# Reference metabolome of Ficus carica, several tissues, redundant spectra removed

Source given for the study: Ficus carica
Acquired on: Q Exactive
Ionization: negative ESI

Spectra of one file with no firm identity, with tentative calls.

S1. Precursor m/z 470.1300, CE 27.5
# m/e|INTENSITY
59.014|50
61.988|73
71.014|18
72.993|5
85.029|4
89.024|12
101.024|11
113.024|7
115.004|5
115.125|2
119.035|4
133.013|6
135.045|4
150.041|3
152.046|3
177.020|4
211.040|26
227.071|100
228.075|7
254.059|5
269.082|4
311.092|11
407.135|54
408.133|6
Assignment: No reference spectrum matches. No confident formula. Small ions: 115.004 C4H3O4-, 113.024 C5H5O3-, 101.024 C4H5O3-, 89.024 C3H5O3-, 71.014 C3H3O2-, 59.014 C2H3O2-.

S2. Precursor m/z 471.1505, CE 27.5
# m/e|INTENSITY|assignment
93.035|83|C6H5O-
94.038|2|
137.024|100|C7H5O3-
138.028|4|
337.035|2|
Assignment: Likely formula C21H28O12 ([M-H]-, ion C21H27O12-).

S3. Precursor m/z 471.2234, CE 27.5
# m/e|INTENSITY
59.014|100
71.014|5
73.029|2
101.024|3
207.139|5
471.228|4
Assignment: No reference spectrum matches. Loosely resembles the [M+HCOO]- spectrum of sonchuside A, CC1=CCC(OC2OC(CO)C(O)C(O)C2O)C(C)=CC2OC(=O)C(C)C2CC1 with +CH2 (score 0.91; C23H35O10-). No confident formula. Small ions: 59.014 C2H3O2-.

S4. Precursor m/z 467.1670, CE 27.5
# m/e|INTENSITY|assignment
57.034|38|C3H5O-
59.014|26|C2H3O2-
71.014|8|C3H3O2-
89.024|5|C3H5O3-
99.045|18|C5H7O2-
101.024|12|C4H5O3-
109.029|2|
125.024|8|C6H5O3-
145.077|5|C9H9N2-
160.064|13|C9H8N2O-•
161.046|11|C6H9O5-
161.072|47|C9H9N2O-
175.088|29|C10H11N2O-
187.088|4|C11H11N2O-
189.067|78|C10H9N2O2-
190.070|3|
201.103|8|C12H13N2O-
203.083|35|C11H11N2O2-
203.119|8|C12H15N2O-
229.098|18|C13H13N2O2-
245.082|4|C14H13O4-
277.120|3|
305.114|69|C15H17N2O5-
306.116|6|
323.125|100|C15H19N2O6-
324.128|8|
365.136|10|C17H21N2O7-
467.164|4|C21H27N2O10- (precursor)
Assignment: Best ion formula, uncertain: C21H27N2O10-.

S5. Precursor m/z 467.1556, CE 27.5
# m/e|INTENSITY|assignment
59.014|10|C2H3O2-
71.014|2|
75.009|3|
174.032|11|C10H6O3-•
175.040|2|
191.056|3|
206.022|4|
215.071|16|C13H11O3-
227.071|12|C14H11O3-
245.082|100|C14H13O4-
246.085|6|
Assignment: Likely formula C20H24O9 ([M+CH3COO]-, ion C22H27O11-).
Candidates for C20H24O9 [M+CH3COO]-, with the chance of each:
  CC(=CCc1c(OC2OC(CO)C(O)C(O)C2O)ccc2ccc(=O)oc12)CO: 0.29
  something else: 0.71

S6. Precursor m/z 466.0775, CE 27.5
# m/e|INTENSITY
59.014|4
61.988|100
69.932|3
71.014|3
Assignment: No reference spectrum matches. Tentative formulas, best first: C15H20N3O12S-, score 0.43; C23H16NO10-, score 0.42.

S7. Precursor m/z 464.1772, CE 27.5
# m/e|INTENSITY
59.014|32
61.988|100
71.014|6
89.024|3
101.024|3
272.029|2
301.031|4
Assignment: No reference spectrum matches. No confident formula. Small ions: 71.014 C3H3O2-, 59.014 C2H3O2-.

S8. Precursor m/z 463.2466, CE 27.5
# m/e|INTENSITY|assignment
59.014|5|C2H3O2-
78.959|27|O3P-
110.985|16|CH4O4P-
113.097|2|
149.001|5|C4H6O4P-
167.011|19|C4H8O5P-
185.022|5|C4H10O6P-
194.988|13|
195.139|19|C12H19O2-
255.030|3|
271.024|8|
277.217|21|
295.228|100|C18H31O3-
296.230|9|
300.026|11|
301.034|6|
463.246|48|C22H40O8P- (precursor)
Assignment: Likely formula C22H41O8P ([M-H]-, ion C22H40O8P-).
Candidates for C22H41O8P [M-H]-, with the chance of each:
  CCCCCC1OC1CC=CCCCCCCCC(=O)OCC(O)COP(=O)(O)OC (in silico): 0.17
  CCCCCC(O)C=CC=CCCCCCCCC(=O)OC(CO)COP(=O)(O)OC (in silico): 0.03
  something else: 0.80
